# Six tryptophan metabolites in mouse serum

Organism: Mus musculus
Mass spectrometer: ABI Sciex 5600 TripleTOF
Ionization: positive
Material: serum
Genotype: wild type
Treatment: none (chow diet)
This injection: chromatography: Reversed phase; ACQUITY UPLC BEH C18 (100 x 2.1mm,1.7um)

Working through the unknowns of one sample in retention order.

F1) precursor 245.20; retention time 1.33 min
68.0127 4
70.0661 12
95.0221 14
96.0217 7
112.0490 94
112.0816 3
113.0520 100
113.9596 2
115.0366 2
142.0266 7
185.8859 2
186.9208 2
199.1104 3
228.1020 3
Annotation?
Likely inorganic or metal-containing ion. A better scan would help confirm this.

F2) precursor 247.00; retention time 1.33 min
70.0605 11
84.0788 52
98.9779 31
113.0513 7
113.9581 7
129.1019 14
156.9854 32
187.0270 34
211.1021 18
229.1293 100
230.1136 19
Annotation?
Likely inorganic or metal-containing ion. A better scan would help confirm this.

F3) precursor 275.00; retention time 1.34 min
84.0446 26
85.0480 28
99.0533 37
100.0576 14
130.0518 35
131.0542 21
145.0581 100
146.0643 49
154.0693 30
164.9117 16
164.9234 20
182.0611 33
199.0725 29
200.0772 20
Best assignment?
Likely inorganic or metal-containing ion. A better scan would help confirm this.

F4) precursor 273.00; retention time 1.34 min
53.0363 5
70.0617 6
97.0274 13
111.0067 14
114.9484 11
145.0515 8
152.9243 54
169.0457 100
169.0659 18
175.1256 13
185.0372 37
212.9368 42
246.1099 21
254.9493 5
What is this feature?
Likely inorganic or metal-containing ion. A better scan would help confirm this.

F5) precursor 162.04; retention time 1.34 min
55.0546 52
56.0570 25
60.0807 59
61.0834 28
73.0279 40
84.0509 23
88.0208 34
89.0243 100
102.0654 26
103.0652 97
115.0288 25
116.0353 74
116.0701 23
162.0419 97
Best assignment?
No confident match or formula. The spectrum may be mixed.

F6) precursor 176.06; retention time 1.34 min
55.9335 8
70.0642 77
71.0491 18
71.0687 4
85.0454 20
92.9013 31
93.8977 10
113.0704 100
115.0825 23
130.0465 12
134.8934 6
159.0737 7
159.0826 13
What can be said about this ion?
Likely inorganic or metal-containing ion. A better scan would help confirm this. The spectrum may be mixed.

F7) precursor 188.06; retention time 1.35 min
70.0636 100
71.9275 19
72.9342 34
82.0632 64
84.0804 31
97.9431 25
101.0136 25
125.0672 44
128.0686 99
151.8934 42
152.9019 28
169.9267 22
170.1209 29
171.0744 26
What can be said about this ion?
Likely inorganic or metal-containing ion. A better scan would help confirm this.

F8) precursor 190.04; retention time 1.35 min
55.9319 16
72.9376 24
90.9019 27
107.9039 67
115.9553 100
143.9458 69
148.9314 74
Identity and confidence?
Likely inorganic or metal-containing ion. A better scan would help confirm this.
